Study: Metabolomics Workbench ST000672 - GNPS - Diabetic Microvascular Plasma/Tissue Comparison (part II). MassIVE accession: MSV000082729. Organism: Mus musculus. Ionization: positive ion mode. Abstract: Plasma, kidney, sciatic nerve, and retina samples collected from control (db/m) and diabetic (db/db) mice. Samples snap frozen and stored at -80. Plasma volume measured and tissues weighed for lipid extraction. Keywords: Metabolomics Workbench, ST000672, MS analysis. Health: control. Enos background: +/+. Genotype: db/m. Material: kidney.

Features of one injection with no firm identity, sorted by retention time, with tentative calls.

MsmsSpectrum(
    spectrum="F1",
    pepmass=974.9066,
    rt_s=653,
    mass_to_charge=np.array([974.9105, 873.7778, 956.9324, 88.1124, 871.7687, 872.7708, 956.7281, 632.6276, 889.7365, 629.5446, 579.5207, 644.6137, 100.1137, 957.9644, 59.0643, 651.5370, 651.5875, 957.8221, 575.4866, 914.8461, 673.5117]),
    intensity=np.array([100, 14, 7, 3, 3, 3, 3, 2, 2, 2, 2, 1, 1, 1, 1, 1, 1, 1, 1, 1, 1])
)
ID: Tentative composition C62H120NO6+.

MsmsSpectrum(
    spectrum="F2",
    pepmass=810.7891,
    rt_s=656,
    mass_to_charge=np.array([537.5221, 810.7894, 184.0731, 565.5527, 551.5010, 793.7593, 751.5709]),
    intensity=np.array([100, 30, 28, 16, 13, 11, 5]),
    ann=["C35H69O3+", "C51H104NO5+ precursor", "", "C37H73O3+", "", "C51H101O5+", ""]
)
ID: Tentative composition C51H104NO5+.

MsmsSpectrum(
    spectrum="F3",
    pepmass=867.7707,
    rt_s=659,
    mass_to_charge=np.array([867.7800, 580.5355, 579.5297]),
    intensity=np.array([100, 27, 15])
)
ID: The ion is C55H104NaO5+. This ion alone may not settle the call.
